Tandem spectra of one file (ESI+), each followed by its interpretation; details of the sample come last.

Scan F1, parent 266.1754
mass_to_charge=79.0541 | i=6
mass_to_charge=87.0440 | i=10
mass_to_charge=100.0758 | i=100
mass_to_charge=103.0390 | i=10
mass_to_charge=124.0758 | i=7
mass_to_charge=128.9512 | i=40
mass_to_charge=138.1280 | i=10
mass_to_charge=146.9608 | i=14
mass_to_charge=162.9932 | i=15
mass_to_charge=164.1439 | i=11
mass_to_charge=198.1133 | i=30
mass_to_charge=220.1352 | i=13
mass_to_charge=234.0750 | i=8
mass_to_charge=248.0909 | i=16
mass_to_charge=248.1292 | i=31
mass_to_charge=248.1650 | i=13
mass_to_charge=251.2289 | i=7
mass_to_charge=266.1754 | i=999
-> Tentative composition C15H24NO3+. Estimated probability 0.86. tR 45 s.
Fragment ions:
  79.0541: C6H7+ (C9H17NO3 lost)
  87.0440: C4H7O2+ (C11H17NO lost)
  100.0758: C5H10NO+ (C10H14O2 lost)
  103.0390: C4H7O3+ (C11H17N lost)
  124.0758: C7H10NO+ (C8H14O2 lost)
  138.1280: C9H16N+ (C6H8O3 lost)
  164.1439: C11H18N+ (C4H6O3 lost)
  198.1133: C10H16NO3+ (C5H8 lost)
  248.1650: C15H22NO2+ (H2O lost)
  266.1754: C15H24NO3+ (precursor)

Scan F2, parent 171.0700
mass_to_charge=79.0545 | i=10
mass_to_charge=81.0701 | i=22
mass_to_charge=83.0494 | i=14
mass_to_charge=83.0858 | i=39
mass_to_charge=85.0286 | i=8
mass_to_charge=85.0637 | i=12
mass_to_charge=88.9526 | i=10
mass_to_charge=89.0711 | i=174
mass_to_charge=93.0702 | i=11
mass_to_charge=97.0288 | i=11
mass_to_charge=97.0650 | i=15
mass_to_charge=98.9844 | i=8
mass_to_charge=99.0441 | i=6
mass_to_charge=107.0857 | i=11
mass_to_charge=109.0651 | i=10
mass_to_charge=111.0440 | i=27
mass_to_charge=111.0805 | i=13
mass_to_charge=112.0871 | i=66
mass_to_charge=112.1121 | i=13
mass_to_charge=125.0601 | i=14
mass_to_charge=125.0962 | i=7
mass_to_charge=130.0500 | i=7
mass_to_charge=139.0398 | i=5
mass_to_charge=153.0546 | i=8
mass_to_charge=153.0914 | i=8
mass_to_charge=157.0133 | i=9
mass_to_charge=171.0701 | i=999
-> Small ions: 112.0871 C5H10N3+, 111.0805 C7H11O+, 109.0651 C7H9O+, 107.0857 C8H11+, 97.0650 C6H9O+, 93.0702 C7H9+, 83.0858 C6H11+, 81.0701 C6H9+, 79.0545 C6H7+. Formula: undetermined. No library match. tR 40 s.

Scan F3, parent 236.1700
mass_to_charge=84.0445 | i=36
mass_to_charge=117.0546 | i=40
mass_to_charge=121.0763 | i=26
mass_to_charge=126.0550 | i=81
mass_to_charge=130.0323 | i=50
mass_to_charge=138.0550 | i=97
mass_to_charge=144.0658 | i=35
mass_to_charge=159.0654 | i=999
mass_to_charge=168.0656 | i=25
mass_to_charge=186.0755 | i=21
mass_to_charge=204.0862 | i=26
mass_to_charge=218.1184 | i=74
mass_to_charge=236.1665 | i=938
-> Formula: undetermined. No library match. tR 43 s.

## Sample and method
Source given for the study: environmental samples
MS platform: Q Exactive
Study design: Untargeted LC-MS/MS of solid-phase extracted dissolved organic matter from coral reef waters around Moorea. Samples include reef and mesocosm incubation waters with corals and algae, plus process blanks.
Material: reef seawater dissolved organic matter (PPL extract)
Setting: coral reef, Moorea
Extract: solid-phase extraction (PPL)
Data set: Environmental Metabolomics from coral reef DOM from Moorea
